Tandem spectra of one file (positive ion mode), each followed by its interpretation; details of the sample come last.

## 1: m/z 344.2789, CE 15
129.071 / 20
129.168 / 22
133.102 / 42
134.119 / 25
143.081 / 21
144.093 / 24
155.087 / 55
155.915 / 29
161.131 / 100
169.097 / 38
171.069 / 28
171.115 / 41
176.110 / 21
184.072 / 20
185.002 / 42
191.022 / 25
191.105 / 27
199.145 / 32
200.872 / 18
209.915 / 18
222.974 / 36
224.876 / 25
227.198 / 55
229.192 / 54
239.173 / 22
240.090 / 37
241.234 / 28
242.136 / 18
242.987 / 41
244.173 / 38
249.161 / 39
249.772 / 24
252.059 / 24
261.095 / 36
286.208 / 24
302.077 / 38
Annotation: Tentative composition C19H38NO4+. This scan alone may not settle the call. Some main peaks are unassigned, so the spectrum may be mixed. Elutes at 7.5 min.

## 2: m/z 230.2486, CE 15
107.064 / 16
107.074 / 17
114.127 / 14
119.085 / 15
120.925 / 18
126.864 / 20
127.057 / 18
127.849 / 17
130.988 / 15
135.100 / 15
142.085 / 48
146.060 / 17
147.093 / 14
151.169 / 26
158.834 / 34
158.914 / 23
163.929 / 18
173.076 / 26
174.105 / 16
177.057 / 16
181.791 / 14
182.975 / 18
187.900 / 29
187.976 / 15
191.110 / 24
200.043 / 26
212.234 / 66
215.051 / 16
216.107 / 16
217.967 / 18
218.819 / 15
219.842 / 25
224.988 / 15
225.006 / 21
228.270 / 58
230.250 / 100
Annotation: Tentative composition C14H32NO+. This scan alone may not settle the call. Some main peaks are unassigned, so the spectrum may be mixed. Elutes at 7.5 min.

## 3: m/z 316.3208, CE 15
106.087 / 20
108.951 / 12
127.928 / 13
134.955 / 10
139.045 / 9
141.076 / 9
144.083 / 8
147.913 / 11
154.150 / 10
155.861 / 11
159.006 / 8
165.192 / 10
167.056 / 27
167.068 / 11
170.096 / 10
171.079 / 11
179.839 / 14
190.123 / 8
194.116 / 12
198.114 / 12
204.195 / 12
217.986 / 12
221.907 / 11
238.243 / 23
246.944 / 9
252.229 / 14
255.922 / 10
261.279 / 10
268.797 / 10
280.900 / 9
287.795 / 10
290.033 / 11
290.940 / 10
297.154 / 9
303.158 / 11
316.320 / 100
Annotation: Tentative composition C19H42NO2+. This scan alone may not settle the call. Some main peaks are unassigned, so the spectrum may be mixed. Elutes at 7.8 min.

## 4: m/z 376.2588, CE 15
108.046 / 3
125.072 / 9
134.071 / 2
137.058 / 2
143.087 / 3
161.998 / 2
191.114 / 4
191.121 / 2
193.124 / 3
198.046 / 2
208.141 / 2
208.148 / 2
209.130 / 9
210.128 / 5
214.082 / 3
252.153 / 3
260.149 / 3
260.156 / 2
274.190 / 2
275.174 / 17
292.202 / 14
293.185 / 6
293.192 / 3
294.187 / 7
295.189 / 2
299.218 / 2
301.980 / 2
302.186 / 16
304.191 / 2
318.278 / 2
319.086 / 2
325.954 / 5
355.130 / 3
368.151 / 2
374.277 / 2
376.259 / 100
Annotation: [M+H]+ of C21H33N3O3; best candidate, uncertain: CC(C)(C)C(=O)Nc1cc(NC(=O)C(C)(C)C)cc(NC(=O)C(C)(C)C)c1. Class: Benzene and substituted derivatives. This scan alone may not settle the call. Confidence 0.65. Elutes at 7.7 min.
Ranked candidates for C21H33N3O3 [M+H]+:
  0.65 CC(C)(C)C(=O)Nc1cc(NC(=O)C(C)(C)C)cc(NC(=O)C(C)(C)C)c1
  0.35 not listed
Peak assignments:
  125.072 C6H9N2O+
  134.071 C7H8N3+
  143.087 C11H11+
  193.124 C12H17O2+
  209.130 C11H17N2O2+
  274.190 C16H24N3O+
  275.174 C16H23N2O2+
  292.202 C16H26N3O2+ loss of C5H8O
  293.185 C16H25N2O3+ loss of C5H9N
  294.187 C20H24NO+ loss of CH10N2O2
  302.186 C17H24N3O2+ loss of C4H10O
  376.259 C21H34N3O3+ (precursor)

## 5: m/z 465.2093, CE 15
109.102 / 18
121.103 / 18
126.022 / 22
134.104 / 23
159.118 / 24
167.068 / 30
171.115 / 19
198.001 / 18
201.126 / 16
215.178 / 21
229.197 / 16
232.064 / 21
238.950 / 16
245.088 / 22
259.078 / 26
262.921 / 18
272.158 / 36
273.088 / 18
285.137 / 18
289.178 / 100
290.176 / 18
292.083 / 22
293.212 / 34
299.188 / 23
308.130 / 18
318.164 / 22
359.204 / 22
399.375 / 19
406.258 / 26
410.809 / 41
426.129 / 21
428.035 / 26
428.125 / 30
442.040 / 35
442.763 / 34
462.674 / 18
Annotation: Precursor loses C6H8O6 to 289.178. By mass alone: 109.102 C8H13+. Elutes at 7.4 min.

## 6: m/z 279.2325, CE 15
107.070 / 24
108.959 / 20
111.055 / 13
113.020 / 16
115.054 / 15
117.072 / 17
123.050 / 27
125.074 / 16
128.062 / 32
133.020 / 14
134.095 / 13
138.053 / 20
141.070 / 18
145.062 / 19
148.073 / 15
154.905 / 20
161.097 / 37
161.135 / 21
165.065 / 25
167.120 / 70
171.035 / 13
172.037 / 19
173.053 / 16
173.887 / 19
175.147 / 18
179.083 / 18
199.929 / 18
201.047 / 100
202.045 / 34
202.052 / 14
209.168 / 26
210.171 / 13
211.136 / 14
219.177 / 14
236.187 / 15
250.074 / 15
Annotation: Tentative composition C18H31O2+. This scan alone may not settle the call. Some main peaks are unassigned, so the spectrum may be mixed. Elutes at 7.4 min.

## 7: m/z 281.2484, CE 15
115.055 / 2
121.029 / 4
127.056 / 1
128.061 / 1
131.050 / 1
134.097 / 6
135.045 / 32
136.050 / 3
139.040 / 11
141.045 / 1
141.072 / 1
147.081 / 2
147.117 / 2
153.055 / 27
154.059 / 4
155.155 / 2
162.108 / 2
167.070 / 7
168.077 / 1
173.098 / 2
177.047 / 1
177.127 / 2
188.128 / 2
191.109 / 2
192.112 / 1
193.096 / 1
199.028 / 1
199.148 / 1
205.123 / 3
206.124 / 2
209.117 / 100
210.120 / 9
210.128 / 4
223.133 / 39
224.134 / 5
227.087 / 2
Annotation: Tentative composition C18H33O2+. Another ion of the same compound would help confirm this. Some main peaks are unassigned, so the spectrum may be mixed. Elutes at 7.6 min.

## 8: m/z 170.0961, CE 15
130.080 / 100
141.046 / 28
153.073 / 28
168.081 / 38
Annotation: Tentative composition C12H12N+. This scan alone may not settle the call. Some main peaks are unassigned, so the spectrum may be mixed. The spectrum may be mixed. Elutes at 7.9 min.

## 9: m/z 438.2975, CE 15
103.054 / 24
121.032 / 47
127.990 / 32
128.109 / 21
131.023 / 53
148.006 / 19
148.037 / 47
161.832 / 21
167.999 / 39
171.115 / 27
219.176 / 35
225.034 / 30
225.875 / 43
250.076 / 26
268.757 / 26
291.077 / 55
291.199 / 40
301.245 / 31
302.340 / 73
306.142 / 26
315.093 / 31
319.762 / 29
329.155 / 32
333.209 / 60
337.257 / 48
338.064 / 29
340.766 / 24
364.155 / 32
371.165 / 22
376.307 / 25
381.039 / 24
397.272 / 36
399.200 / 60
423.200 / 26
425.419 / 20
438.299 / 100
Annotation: Tentative composition C26H41NNaO3+. Another ion of the same compound would help confirm this. Some main peaks are unassigned, so the spectrum may be mixed. Elutes at 7.6 min.

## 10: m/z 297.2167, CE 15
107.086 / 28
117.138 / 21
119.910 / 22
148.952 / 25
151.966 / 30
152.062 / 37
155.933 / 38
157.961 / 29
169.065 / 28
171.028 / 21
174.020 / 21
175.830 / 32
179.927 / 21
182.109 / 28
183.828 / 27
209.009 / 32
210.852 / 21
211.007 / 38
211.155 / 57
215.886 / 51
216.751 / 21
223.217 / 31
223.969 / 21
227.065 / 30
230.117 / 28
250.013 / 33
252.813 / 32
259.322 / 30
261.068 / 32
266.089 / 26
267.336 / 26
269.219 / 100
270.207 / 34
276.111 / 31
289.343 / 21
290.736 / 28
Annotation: Precursor loses HCN to 270.207, C2H2O3 to 223.217. By mass alone: 117.138 C6H17N2+, 107.086 C8H11+. Elutes at 7.8 min.

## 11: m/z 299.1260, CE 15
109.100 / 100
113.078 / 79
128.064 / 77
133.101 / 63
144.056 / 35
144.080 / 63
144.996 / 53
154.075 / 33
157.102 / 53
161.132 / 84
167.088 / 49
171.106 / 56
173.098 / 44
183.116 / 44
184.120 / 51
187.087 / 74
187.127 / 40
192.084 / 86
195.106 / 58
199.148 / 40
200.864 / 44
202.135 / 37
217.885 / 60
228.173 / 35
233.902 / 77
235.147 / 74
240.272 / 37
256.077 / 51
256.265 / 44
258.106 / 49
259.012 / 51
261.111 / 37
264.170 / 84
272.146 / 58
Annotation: Tentative composition C16H20NaO4+. Another ion of the same compound would help confirm this. Some main peaks are unassigned, so the spectrum may be mixed. Elutes at 7.6 min.

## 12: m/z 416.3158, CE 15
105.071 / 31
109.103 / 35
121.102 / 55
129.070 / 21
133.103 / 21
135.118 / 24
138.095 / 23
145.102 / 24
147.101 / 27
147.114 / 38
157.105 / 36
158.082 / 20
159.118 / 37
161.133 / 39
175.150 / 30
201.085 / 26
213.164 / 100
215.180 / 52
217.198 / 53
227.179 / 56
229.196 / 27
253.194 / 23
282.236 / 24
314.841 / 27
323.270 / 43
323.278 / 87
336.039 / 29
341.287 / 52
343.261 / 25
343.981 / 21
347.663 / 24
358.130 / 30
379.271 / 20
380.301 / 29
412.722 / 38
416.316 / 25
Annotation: Tentative composition C26H42NO3+. Confidence 0.90. Elutes at 7.6 min.
Peak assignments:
  105.071 C8H9+
  109.103 C8H13+
  121.102 C9H13+
  129.070 C10H9+
  133.103 C10H13+
  135.118 C10H15+
  145.102 C11H13+
  147.101 C7H15O3+
  158.082 C7H12NO3+
  159.118 C12H15+
  161.133 C12H17+
  175.150 C13H19+
  213.164 C16H21+
  215.180 C16H23+
  227.179 C17H23+
  229.196 C17H25+
  253.194 C19H25+
  341.287 C24H37O+ loss of C2H5NO2
  343.261 C23H35O2+ loss of C3H7NO
  416.316 C26H42NO3+ (precursor)

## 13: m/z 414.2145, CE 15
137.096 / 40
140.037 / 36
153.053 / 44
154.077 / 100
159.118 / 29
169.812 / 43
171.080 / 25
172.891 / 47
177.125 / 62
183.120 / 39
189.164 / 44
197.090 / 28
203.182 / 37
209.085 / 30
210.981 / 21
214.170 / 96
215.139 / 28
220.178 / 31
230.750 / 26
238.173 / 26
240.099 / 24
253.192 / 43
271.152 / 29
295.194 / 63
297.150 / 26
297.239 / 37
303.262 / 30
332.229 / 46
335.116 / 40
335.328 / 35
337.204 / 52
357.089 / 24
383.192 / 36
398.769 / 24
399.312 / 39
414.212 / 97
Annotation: [M+K]+ of C21H33N3O3; best candidate, uncertain: CC(C)(C)C(=O)Nc1cc(NC(=O)C(C)(C)C)cc(NC(=O)C(C)(C)C)c1. Another ion of the same compound would help confirm this. Confidence 0.64. Elutes at 7.7 min.
Peak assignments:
  137.096 C9H13O+
  159.118 C12H15+
  171.080 C12H11O+
  189.164 C14H21+
  215.139 C10H19N2O3+
  240.099 C10H19KNO3+
  337.204 C20H30KN2+ loss of CH3NO3
  414.212 C21H33KN3O3+ (precursor)

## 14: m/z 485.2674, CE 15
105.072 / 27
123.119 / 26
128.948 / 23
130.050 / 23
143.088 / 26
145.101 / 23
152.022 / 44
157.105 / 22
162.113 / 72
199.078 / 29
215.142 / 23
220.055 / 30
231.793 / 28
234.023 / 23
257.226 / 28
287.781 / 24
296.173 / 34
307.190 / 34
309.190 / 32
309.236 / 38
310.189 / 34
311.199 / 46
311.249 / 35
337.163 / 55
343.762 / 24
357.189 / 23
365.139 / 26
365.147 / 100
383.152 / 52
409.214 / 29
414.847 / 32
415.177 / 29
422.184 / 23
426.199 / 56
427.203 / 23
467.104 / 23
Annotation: Precursor loses C6H8O6 to 309.236. By mass alone: 130.050 C5H8NO3+. Elutes at 7.4 min.

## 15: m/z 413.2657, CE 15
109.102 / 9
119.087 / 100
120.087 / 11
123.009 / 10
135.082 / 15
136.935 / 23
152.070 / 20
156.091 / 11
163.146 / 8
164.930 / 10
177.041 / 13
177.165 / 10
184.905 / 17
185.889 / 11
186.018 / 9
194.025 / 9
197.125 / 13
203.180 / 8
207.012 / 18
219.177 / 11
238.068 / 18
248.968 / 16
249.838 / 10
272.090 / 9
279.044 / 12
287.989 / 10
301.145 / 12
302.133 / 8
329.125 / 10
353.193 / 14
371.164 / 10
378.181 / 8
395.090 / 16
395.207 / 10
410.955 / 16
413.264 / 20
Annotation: Tentative composition C24H38NaO4+. The call may need more than this one scan. Some main peaks are unassigned, so the spectrum may be mixed. Elutes at 7.9 min.

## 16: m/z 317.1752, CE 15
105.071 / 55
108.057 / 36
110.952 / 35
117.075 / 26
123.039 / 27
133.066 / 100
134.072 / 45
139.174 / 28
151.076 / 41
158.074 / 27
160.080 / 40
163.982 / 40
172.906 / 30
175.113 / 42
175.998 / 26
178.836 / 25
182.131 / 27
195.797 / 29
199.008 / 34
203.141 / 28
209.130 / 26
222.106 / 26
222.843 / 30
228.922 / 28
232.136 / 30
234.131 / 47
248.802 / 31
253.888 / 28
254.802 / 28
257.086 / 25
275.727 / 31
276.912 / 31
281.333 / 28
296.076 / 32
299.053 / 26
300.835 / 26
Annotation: Tentative composition C19H25O4+. Some main peaks are unassigned, so the spectrum may be mixed. Elutes at 7.6 min.

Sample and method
Acquired on: Waters SYNAPT G2-S
